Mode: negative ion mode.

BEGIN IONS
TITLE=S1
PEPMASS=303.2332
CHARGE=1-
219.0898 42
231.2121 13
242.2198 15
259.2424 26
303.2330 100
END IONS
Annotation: Likely formula C20H32O2 ([M-H]-, ion C20H31O2-). Observed at 505 s.

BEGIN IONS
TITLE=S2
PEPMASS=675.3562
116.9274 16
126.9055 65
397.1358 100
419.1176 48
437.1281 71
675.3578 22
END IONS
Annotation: Ion formula probably C31H56NaO14-. Observed at 443 s.
Peak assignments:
  397.1358: C15H25O12-
  419.1176: C15H24NaO12-
  437.1281: C15H26NaO13-
  675.3578: precursor

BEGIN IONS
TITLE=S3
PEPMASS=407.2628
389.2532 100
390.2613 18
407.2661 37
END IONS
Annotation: Ion formula probably C24H39O3S-. A better scan would help confirm this. Confidence 0.74. Observed at 504 s.
Peak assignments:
  389.2532: C24H37O2S- loss of H2O
  390.2613: C24H38O2S-•
  407.2661: precursor

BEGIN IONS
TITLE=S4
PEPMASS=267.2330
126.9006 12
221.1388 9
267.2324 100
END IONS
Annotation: Ion formula C17H31O2-; adduct and structure open. Possibly formed in the source. Observed at 525 s.

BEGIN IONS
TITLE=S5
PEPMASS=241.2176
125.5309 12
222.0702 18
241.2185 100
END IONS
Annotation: Ion formula probably C15H29O2-. A better scan would help confirm this. Observed at 498 s.

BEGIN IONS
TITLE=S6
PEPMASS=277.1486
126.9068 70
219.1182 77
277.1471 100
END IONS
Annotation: Likely multiply charged ion. Another ion of the same compound would help confirm this. Confidence 0.90. Observed at 420 s.

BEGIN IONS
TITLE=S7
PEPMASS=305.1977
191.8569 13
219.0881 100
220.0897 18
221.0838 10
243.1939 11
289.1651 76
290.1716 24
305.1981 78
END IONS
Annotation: Ion formula probably C15H29O6-. A better scan would help confirm this. Confidence 0.79. Observed at 520 s.
Peak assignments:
  219.0881: C9H15O6- loss of C6H14
  289.1651: C14H25O6- loss of CH4
  305.1981: precursor

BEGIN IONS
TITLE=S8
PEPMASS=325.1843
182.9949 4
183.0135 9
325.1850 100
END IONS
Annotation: Ion formula C18H29O3S-; adduct and structure open. A better scan would help confirm this. Observed at 429 s.

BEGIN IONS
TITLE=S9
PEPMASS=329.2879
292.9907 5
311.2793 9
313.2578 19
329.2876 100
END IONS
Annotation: Ion formula probably C20H41OS-. A better scan would help confirm this. Confidence 0.78. Observed at 508 s.
Peak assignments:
  311.2793: C20H39S- loss of H2O
  313.2578: C19H37OS- loss of CH4
  329.2876: precursor

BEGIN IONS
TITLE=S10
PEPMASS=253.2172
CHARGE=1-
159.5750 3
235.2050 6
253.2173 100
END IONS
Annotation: Ion formula C16H29O2-; adduct and structure open. A better scan would help confirm this. Observed at 500 s.

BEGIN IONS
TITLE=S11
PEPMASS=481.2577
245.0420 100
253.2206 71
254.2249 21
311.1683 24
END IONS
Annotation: Ion formula C22H42O9P-; adduct and structure open. A better scan would help confirm this. Observed at 419 s.

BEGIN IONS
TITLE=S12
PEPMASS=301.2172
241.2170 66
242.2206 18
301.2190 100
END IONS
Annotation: Likely formula C20H30O2 ([M-H]-, ion C20H29O2-). Observed at 511 s.

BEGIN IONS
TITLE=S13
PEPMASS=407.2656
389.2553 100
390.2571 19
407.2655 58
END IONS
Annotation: Ion formula probably C20H39O8-. A better scan would help confirm this. Confidence 0.80. Observed at 497 s.
Peak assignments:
  389.2553: C20H37O7- loss of H2O
  407.2655: precursor

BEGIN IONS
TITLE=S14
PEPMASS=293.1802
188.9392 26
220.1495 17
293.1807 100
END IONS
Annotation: Ion formula C14H29O4S-; adduct and structure open. A better scan would help confirm this. Observed at 433 s.

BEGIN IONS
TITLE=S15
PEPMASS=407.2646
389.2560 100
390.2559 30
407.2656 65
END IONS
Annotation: Ion formula probably C20H39O8-. A better scan would help confirm this. Confidence 0.82. Observed at 528 s.
Peak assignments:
  389.2560: C20H37O7- loss of H2O
  407.2656: precursor

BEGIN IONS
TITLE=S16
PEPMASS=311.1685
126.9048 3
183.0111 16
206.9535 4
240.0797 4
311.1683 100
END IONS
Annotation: Ion formula C17H27O3S-; adduct and structure open. A better scan would help confirm this. Observed at 414 s.

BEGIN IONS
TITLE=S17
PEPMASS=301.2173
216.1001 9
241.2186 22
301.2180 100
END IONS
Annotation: Ion formula C20H29O2-; adduct and structure open. A better scan would help confirm this. Observed at 517 s.

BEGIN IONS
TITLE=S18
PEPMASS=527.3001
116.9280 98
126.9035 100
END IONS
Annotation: Ion formula probably C25H48ClO9-. Another ion of the same compound would help confirm this. Some main peaks are unassigned, so the spectrum may be mixed. Observed at 478 s.

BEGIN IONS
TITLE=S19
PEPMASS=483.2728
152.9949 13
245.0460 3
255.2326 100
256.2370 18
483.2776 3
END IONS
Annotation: Tentatively the lipid LPG 16:0 (C22H45O9P, [M-H]-). Confidence 0.65. Observed at 424 s.
Peak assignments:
  152.9949: C3H6O5P-
  255.2326: C16H31O2-
  483.2776: precursor

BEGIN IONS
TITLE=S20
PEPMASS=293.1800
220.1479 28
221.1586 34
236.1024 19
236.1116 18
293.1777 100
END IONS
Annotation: Ion formula C14H29O4S-; adduct and structure open. A better scan would help confirm this. Observed at 432 s.

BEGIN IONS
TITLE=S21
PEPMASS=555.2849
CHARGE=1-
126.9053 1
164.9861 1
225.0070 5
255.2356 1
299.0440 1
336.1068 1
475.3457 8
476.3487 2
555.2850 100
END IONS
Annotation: Likely formula C25H48O11S ([M-H]-, ion C25H47O11S-). Observed at 424 s.

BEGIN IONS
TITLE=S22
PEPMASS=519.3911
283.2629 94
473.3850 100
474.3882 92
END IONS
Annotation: Ion formula probably C28H55O8-. A better scan would help confirm this. Observed at 526 s.

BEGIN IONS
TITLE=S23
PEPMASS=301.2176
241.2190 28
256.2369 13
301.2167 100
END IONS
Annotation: Ion formula C20H29O2-; adduct and structure open. A better scan would help confirm this. Observed at 513 s.

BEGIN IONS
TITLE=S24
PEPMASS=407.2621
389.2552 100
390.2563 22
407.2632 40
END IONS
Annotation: Ion formula probably C24H39O3S-. A better scan would help confirm this. Observed at 518 s.

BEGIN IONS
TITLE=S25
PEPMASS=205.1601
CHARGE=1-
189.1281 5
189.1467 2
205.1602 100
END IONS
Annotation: Likely formula C14H22O ([M-H]-, ion C14H21O-). A better scan would help confirm this. Confidence 0.86. Observed at 494 s.
Peak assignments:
  189.1281: C13H17O- loss of CH4
  205.1602: precursor
Possible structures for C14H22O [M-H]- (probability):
  2,4-di-tert-Butylphenol, CC(C)(C)c1ccc(O)c(C(C)(C)C)c1: 39%
  2,6-Di-tert-butylphenol, CC(C)(C)c1cccc(C(C)(C)C)c1O: 22%
  2,5-Di-tert-butylphenol, CC(C)(C)c1ccc(C(C)(C)C)c(O)c1: 13%
  something else: 26%

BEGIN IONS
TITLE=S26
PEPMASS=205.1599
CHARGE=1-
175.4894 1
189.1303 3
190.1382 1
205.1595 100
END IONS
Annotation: Ion formula C14H21O-; adduct and structure open. A better scan would help confirm this. Observed at 497 s.

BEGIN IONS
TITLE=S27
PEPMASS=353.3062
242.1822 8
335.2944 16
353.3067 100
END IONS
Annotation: Ion formula C22H41O3-; adduct and structure open. A better scan would help confirm this. Confidence 0.97. Observed at 509 s.
Peak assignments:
  335.2944: C22H39O2- loss of H2O
  353.3067: precursor
Possible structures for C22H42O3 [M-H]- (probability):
  11-oxodocosanoic acid, CCCCCCCCCCCC(=O)CCCCCCCCCC(=O)O: 25%
  13-oxodocosanoic acid, CCCCCCCCCC(=O)CCCCCCCCCCCC(=O)O: 10%
  12-oxodocosanoic acid, CCCCCCCCCCC(=O)CCCCCCCCCCC(=O)O: 3%
  something else: 62%

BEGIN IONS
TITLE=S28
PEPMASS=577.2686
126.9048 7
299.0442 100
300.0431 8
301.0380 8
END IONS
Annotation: Tentatively the lipid SQMG 16:0 (C25H48O11S, [M+Na-2H]-). Another ion of the same compound would help confirm this. Confidence 0.67. Observed at 425 s.
Peak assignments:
  299.0442: C9H15O9S-
  301.0380: C12H13O7S-

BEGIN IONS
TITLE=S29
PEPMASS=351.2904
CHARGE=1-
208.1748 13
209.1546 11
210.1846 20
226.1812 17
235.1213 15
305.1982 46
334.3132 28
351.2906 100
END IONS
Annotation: Ion formula probably C22H39O3-. A better scan would help confirm this. Some main peaks are unassigned, so the spectrum may be mixed. Observed at 524 s.

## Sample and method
Organism: Asparagopsis taxiformis
MS platform: Bruker timsTOF
Time: Summer
Material: gametophyte thalli
Sampling year: 2022
This injection: fractiontype: H'; temp: 29
Dataset: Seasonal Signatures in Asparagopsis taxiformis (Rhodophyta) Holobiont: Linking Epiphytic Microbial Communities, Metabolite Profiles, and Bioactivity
